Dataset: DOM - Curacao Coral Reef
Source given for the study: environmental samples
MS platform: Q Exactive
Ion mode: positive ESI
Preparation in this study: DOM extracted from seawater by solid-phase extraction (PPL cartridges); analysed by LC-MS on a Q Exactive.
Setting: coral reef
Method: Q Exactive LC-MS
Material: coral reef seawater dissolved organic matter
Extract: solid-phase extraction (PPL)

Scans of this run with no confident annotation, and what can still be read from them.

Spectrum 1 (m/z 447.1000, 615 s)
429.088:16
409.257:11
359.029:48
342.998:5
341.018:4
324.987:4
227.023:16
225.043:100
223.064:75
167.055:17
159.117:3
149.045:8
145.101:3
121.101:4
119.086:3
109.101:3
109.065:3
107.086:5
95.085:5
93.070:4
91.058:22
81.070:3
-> Reads as siloxane background ion. Confidence 0.95.

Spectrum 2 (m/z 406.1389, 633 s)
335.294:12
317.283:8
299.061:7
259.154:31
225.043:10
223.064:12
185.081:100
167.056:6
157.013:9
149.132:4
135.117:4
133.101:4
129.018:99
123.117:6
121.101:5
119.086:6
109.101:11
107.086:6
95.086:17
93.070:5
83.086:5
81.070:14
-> By mass alone: 157.013 C6H5O5+, 129.018 C5H5O4+, 123.117 C9H15+, 121.101 C9H13+, 119.086 C9H11+, 109.101 C8H13+, 107.086 C8H11+, 95.086 C7H11+, 93.070 C7H9+, 83.086 C6H11+, 81.070 C6H9+.

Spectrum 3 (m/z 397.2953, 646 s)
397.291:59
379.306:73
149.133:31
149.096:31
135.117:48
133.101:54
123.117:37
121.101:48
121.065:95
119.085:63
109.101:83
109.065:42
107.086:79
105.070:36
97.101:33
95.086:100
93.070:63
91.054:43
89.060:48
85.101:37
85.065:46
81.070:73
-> Ion C23H41O5+, likely [M+H]+ of C23H40O5; structure open. Confidence 0.83.
Peak formulas, by exact mass: 397.291 C23H41O5+ (precursor) | 149.133 C11H17+ | 149.096 C10H13O+ | 135.117 C10H15+ | 133.101 C10H13+ | 123.117 C9H15+ | 121.101 C9H13+ | 121.065 C8H9O+ | 119.085 C9H11+ | 109.101 C8H13+ | 109.065 C7H9O+ | 107.086 C8H11+ | 105.070 C8H9+ | 97.101 C7H13+ | 95.086 C7H11+ | 93.070 C7H9+ | 91.054 C7H7+ | 85.101 C6H13+ | 85.065 C5H9O+ | 81.070 C6H9+

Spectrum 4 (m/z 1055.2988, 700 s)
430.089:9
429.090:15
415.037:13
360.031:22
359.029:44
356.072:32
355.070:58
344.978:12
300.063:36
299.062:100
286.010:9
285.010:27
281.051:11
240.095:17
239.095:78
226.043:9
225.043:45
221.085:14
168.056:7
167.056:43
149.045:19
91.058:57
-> By mass alone: 168.056 C10H6N3+, 149.045 C5H9O5+.

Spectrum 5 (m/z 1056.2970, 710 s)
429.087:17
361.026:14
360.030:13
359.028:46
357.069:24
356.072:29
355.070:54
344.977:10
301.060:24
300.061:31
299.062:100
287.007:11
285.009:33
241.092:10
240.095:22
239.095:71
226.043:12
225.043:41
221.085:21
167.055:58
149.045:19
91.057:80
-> Reads as siloxane background ion. Confidence 0.95.

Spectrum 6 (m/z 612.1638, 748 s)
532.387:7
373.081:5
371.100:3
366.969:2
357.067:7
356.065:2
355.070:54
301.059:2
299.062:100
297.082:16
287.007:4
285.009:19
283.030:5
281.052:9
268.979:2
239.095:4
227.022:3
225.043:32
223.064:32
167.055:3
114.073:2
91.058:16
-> Reads as siloxane background ion. Confidence 0.95.
